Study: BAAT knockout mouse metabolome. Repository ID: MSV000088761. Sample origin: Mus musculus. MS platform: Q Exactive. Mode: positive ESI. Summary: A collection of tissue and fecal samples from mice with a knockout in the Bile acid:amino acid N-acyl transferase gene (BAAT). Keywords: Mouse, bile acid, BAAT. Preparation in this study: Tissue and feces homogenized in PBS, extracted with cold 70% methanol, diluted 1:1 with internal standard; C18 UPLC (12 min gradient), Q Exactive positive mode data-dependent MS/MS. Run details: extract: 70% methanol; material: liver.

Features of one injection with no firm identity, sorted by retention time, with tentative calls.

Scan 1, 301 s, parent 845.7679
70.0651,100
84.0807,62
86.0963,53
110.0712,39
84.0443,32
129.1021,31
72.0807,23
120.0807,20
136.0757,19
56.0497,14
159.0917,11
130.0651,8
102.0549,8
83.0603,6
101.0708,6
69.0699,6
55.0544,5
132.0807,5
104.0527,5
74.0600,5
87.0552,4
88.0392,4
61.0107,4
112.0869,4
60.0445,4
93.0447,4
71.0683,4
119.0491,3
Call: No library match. No confident formula. Low-mass fragments fit 159.0917 C10H11N2+, 136.0757 C8H10NO+, 130.0651 C9H8N+, 110.0712 C5H8N3+, 102.0549 C4H8NO2+, 101.0708 C4H9N2O+, 86.0963 C5H12N+, 84.0807 C5H10N+, 84.0443 C4H6NO+, 83.0603 C4H7N2+, 72.0807 C4H10N+, 70.0651 C4H8N+, 69.0699 C5H9+, 56.0497 C3H6N+, 55.0544 C4H7+.

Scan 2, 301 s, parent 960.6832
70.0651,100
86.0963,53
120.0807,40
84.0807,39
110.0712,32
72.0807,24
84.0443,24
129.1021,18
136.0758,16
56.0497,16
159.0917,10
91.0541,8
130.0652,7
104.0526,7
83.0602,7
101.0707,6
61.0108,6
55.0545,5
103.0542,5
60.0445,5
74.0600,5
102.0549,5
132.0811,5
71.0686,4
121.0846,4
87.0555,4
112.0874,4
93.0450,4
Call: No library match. No confident formula. Low-mass fragments fit 159.0917 C10H11N2+, 136.0758 C8H10NO+, 130.0652 C9H8N+, 110.0712 C5H8N3+, 103.0542 C8H7+, 101.0707 C4H9N2O+, 91.0541 C7H7+, 86.0963 C5H12N+, 84.0807 C5H10N+, 84.0443 C4H6NO+, 83.0602 C4H7N2+, 72.0807 C4H10N+, 70.0651 C4H8N+, 60.0445 C2H6NO+, 56.0497 C3H6N+, 55.0545 C4H7+.

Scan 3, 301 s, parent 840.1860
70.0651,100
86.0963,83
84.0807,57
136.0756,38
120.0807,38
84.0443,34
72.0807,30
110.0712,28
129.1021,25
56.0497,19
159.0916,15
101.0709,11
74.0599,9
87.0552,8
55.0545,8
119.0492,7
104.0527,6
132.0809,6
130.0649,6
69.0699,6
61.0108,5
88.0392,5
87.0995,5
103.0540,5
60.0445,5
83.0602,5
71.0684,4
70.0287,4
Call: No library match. No confident formula. Low-mass fragments fit 159.0916 C10H11N2+, 136.0756 C8H10NO+, 132.0809 C9H10N+, 130.0649 C9H8N+, 110.0712 C5H8N3+, 101.0709 C4H9N2O+, 88.0392 C3H6NO2+, 87.0552 C3H7N2O+, 86.0963 C5H12N+, 84.0807 C5H10N+, 84.0443 C4H6NO+, 74.0599 C3H8NO+, 72.0807 C4H10N+, 70.0651 C4H8N+, 69.0699 C5H9+, 56.0497 C3H6N+, 55.0545 C4H7+.

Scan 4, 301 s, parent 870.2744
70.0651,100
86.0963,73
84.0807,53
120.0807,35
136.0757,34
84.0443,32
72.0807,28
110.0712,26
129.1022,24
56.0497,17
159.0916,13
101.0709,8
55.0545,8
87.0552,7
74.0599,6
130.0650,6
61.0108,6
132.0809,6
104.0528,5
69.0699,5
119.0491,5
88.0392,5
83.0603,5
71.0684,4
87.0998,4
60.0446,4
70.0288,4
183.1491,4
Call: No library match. No confident formula. Low-mass fragments fit 159.0916 C10H11N2+, 136.0757 C8H10NO+, 132.0809 C9H10N+, 130.0650 C9H8N+, 110.0712 C5H8N3+, 101.0709 C4H9N2O+, 88.0392 C3H6NO2+, 87.0552 C3H7N2O+, 86.0963 C5H12N+, 84.0807 C5H10N+, 84.0443 C4H6NO+, 74.0599 C3H8NO+, 72.0807 C4H10N+, 70.0651 C4H8N+, 69.0699 C5H9+, 56.0497 C3H6N+, 55.0545 C4H7+.

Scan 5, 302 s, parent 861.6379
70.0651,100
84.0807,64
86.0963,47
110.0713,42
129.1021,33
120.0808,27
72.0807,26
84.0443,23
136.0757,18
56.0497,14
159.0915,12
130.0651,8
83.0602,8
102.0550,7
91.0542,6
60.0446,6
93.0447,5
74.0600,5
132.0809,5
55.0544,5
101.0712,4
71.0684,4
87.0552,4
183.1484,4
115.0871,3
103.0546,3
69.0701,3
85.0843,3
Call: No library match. No confident formula. Low-mass fragments fit 159.0915 C10H11N2+, 136.0757 C8H10NO+, 132.0809 C9H10N+, 130.0651 C9H8N+, 110.0713 C5H8N3+, 102.0550 C4H8NO2+, 93.0447 C5H5N2+, 91.0542 C7H7+, 86.0963 C5H12N+, 84.0807 C5H10N+, 84.0443 C4H6NO+, 83.0602 C4H7N2+, 74.0600 C3H8NO+, 72.0807 C4H10N+, 70.0651 C4H8N+, 60.0446 C2H6NO+, 56.0497 C3H6N+, 55.0544 C4H7+.

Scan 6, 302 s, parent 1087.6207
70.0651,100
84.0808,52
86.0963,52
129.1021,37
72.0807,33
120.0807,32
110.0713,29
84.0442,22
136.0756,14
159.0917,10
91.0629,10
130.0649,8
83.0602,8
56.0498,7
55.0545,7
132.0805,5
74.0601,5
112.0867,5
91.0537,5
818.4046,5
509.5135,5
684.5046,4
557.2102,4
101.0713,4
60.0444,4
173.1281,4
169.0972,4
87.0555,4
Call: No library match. No confident formula. Low-mass fragments fit 159.0917 C10H11N2+, 136.0756 C8H10NO+, 132.0805 C9H10N+, 130.0649 C9H8N+, 110.0713 C5H8N3+, 86.0963 C5H12N+, 84.0808 C5H10N+, 84.0442 C4H6NO+, 83.0602 C4H7N2+, 74.0601 C3H8NO+, 72.0807 C4H10N+, 70.0651 C4H8N+, 56.0498 C3H6N+, 55.0545 C4H7+.

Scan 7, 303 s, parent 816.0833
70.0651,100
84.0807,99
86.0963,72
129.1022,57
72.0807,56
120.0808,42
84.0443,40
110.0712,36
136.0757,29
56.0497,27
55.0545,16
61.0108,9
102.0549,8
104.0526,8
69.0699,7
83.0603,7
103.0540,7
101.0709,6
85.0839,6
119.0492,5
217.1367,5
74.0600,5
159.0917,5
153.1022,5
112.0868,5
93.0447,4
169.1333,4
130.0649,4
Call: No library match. No confident formula. Low-mass fragments fit 136.0757 C8H10NO+, 110.0712 C5H8N3+, 103.0540 C8H7+, 102.0549 C4H8NO2+, 101.0709 C4H9N2O+, 86.0963 C5H12N+, 84.0807 C5H10N+, 84.0443 C4H6NO+, 83.0603 C4H7N2+, 72.0807 C4H10N+, 70.0651 C4H8N+, 69.0699 C5H9+, 56.0497 C3H6N+, 55.0545 C4H7+.

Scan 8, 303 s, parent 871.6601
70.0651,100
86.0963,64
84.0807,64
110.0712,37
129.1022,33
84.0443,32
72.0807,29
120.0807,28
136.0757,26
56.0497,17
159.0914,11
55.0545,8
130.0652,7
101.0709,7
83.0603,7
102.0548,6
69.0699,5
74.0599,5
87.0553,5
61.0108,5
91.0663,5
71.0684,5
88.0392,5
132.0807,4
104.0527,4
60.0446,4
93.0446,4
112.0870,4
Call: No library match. No confident formula. Low-mass fragments fit 159.0914 C10H11N2+, 136.0757 C8H10NO+, 130.0652 C9H8N+, 110.0712 C5H8N3+, 102.0548 C4H8NO2+, 101.0709 C4H9N2O+, 86.0963 C5H12N+, 84.0807 C5H10N+, 84.0443 C4H6NO+, 83.0603 C4H7N2+, 74.0599 C3H8NO+, 72.0807 C4H10N+, 70.0651 C4H8N+, 69.0699 C5H9+, 56.0497 C3H6N+, 55.0545 C4H7+.

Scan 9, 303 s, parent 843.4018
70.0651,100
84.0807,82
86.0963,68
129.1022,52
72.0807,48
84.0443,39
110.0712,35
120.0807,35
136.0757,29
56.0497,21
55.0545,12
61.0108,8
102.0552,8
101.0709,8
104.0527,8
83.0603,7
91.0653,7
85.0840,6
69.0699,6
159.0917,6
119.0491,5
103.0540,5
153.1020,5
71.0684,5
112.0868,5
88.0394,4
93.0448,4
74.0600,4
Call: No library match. No confident formula. Low-mass fragments fit 159.0917 C10H11N2+, 136.0757 C8H10NO+, 110.0712 C5H8N3+, 103.0540 C8H7+, 102.0552 C4H8NO2+, 101.0709 C4H9N2O+, 86.0963 C5H12N+, 84.0807 C5H10N+, 84.0443 C4H6NO+, 83.0603 C4H7N2+, 72.0807 C4H10N+, 70.0651 C4H8N+, 69.0699 C5H9+, 56.0497 C3H6N+, 55.0545 C4H7+.

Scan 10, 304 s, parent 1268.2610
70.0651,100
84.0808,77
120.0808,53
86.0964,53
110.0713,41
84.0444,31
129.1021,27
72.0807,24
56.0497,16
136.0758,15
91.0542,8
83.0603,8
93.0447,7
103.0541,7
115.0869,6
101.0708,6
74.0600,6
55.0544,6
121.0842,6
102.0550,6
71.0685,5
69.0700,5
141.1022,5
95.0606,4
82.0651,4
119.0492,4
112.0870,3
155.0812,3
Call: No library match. No confident formula. Low-mass fragments fit 136.0758 C8H10NO+, 115.0869 C5H11N2O+, 110.0713 C5H8N3+, 103.0541 C8H7+, 102.0550 C4H8NO2+, 101.0708 C4H9N2O+, 93.0447 C5H5N2+, 91.0542 C7H7+, 86.0964 C5H12N+, 84.0808 C5H10N+, 84.0444 C4H6NO+, 83.0603 C4H7N2+, 74.0600 C3H8NO+, 72.0807 C4H10N+, 70.0651 C4H8N+, 56.0497 C3H6N+, 55.0544 C4H7+.

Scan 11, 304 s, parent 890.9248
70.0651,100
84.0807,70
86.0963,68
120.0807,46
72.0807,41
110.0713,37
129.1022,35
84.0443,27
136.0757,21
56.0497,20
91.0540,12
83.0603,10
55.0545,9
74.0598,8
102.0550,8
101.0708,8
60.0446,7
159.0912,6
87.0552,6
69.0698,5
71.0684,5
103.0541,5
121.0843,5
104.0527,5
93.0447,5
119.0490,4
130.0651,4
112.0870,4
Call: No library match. No confident formula. Low-mass fragments fit 159.0912 C10H11N2+, 136.0757 C8H10NO+, 110.0713 C5H8N3+, 103.0541 C8H7+, 102.0550 C4H8NO2+, 101.0708 C4H9N2O+, 91.0540 C7H7+, 87.0552 C3H7N2O+, 86.0963 C5H12N+, 84.0807 C5H10N+, 84.0443 C4H6NO+, 83.0603 C4H7N2+, 74.0598 C3H8NO+, 72.0807 C4H10N+, 70.0651 C4H8N+, 69.0698 C5H9+, 60.0446 C2H6NO+, 56.0497 C3H6N+, 55.0545 C4H7+.

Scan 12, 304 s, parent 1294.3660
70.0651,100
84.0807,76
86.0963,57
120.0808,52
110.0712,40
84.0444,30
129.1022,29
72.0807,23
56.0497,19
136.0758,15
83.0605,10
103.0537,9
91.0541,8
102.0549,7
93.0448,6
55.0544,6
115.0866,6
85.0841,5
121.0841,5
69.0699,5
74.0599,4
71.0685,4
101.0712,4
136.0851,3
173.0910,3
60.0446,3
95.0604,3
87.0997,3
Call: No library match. No confident formula. Low-mass fragments fit 136.0758 C8H10NO+, 115.0866 C5H11N2O+, 110.0712 C5H8N3+, 103.0537 C8H7+, 102.0549 C4H8NO2+, 93.0448 C5H5N2+, 91.0541 C7H7+, 86.0963 C5H12N+, 84.0807 C5H10N+, 84.0444 C4H6NO+, 83.0605 C4H7N2+, 72.0807 C4H10N+, 70.0651 C4H8N+, 56.0497 C3H6N+, 55.0544 C4H7+.

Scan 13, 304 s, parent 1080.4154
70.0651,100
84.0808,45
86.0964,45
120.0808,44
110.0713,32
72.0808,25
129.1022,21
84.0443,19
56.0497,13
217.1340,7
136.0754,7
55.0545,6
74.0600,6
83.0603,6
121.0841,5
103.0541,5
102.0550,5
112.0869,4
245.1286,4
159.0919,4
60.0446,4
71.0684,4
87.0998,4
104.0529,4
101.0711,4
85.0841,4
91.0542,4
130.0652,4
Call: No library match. No confident formula. Low-mass fragments fit 136.0754 C8H10NO+, 110.0713 C5H8N3+, 86.0964 C5H12N+, 84.0808 C5H10N+, 84.0443 C4H6NO+, 83.0603 C4H7N2+, 74.0600 C3H8NO+, 72.0808 C4H10N+, 70.0651 C4H8N+, 56.0497 C3H6N+, 55.0545 C4H7+.

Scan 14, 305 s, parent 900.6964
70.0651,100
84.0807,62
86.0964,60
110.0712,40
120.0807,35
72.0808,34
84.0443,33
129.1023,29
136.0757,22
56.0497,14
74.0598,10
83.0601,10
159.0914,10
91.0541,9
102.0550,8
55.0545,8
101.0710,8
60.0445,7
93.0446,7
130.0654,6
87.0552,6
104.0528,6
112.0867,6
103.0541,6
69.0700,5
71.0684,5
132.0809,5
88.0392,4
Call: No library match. No confident formula. Low-mass fragments fit 159.0914 C10H11N2+, 136.0757 C8H10NO+, 130.0654 C9H8N+, 112.0867 C5H10N3+, 110.0712 C5H8N3+, 103.0541 C8H7+, 102.0550 C4H8NO2+, 101.0710 C4H9N2O+, 93.0446 C5H5N2+, 91.0541 C7H7+, 87.0552 C3H7N2O+, 86.0964 C5H12N+, 84.0807 C5H10N+, 84.0443 C4H6NO+, 83.0601 C4H7N2+, 74.0598 C3H8NO+, 72.0808 C4H10N+, 70.0651 C4H8N+, 69.0700 C5H9+, 60.0445 C2H6NO+, 56.0497 C3H6N+, 55.0545 C4H7+.

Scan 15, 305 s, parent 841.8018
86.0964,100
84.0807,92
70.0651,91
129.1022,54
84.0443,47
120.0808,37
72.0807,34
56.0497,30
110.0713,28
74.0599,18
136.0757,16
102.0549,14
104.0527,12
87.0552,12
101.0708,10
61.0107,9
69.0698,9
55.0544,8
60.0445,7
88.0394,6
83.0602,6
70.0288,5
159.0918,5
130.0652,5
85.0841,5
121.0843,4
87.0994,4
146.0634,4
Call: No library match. No confident formula. Low-mass fragments fit 159.0918 C10H11N2+, 136.0757 C8H10NO+, 130.0652 C9H8N+, 110.0713 C5H8N3+, 102.0549 C4H8NO2+, 101.0708 C4H9N2O+, 88.0394 C3H6NO2+, 87.0552 C3H7N2O+, 86.0964 C5H12N+, 84.0807 C5H10N+, 84.0443 C4H6NO+, 83.0602 C4H7N2+, 74.0599 C3H8NO+, 72.0807 C4H10N+, 70.0651 C4H8N+, 70.0288 C3H4NO+, 69.0698 C5H9+, 60.0445 C2H6NO+, 56.0497 C3H6N+, 55.0544 C4H7+.
